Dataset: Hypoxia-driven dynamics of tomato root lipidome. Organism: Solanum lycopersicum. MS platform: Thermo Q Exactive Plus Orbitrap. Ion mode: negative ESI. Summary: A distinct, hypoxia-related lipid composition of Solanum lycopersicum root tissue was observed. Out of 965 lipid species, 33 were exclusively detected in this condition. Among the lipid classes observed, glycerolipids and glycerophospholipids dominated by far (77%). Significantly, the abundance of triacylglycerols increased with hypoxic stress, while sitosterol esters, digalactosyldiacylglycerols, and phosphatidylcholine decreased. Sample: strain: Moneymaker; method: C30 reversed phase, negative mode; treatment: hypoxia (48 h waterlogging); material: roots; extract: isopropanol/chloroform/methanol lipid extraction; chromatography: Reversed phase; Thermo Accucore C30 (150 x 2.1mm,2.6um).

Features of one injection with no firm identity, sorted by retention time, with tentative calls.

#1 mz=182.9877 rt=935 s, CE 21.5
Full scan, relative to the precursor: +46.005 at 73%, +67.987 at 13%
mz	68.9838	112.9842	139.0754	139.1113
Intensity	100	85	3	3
Reads as inorganic or metal-containing ion. A better scan would help confirm this. Estimated probability 0.78.

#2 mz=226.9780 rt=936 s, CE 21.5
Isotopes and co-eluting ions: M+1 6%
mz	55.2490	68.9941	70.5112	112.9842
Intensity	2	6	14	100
Reads as inorganic or metal-containing ion. A better scan would help confirm this. Estimated probability 0.78.

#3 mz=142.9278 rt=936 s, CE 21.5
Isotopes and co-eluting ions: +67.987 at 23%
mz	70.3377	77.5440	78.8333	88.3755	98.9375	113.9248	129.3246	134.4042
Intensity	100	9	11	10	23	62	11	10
Reads as inorganic or metal-containing ion. A better scan would help confirm this. Estimated probability 0.78.

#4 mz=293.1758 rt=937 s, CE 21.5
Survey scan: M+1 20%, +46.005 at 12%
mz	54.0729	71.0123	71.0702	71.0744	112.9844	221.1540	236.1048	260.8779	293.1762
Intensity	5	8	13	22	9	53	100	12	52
annotation	-	-	-	-	-	C14H21O2-	C13H16O4-•	-	precursor
The ion is C17H25O4-. A better scan would help confirm this. Estimated probability 0.97.

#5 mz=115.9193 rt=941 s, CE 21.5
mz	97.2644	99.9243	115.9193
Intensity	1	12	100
Reads as inorganic or metal-containing ion. A better scan would help confirm this. Estimated probability 0.78.

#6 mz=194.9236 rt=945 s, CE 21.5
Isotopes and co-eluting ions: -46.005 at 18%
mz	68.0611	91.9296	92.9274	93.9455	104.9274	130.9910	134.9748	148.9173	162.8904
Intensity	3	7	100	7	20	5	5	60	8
Reads as inorganic or metal-containing ion. Estimated probability 0.80.

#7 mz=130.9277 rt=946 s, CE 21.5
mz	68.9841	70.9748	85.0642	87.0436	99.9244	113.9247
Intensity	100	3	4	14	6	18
Reads as inorganic or metal-containing ion. Estimated probability 0.80. The spectrum may be mixed.

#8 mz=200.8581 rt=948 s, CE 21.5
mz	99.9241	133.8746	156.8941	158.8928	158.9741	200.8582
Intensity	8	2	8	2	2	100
Reads as inorganic or metal-containing ion. Estimated probability 0.80.

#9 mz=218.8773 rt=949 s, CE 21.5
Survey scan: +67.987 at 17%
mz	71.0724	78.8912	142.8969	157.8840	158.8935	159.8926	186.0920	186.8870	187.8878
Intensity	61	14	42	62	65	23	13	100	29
Reads as inorganic or metal-containing ion. Estimated probability 0.80.

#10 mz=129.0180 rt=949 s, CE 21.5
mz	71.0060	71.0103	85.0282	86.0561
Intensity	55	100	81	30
Reads as inorganic or metal-containing ion. A better scan would help confirm this. Estimated probability 0.78. The spectrum may be mixed.

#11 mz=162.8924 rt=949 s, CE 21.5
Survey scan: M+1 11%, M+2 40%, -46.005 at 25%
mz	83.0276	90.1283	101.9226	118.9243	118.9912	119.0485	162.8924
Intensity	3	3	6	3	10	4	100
Reads as inorganic or metal-containing ion. A better scan would help confirm this. Estimated probability 0.78.

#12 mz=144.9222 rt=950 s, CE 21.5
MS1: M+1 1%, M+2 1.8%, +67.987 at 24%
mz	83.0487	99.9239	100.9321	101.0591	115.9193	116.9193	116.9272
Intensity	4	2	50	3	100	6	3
Reads as inorganic or metal-containing ion. Estimated probability 0.80.

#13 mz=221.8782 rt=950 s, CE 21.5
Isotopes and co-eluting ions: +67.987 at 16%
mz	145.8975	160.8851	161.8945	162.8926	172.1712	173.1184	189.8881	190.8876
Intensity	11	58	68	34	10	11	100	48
Reads as inorganic or metal-containing ion. Estimated probability 0.80.

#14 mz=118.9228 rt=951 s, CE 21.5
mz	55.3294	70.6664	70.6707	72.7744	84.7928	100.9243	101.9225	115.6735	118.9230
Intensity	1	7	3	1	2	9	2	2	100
Reads as inorganic or metal-containing ion. A better scan would help confirm this. Estimated probability 0.78. The spectrum may be mixed.

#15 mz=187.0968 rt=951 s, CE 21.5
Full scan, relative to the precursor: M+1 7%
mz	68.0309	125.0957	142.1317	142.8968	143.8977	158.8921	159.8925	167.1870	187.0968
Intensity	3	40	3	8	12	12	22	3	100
Reads as inorganic or metal-containing ion. A better scan would help confirm this. Estimated probability 0.78.
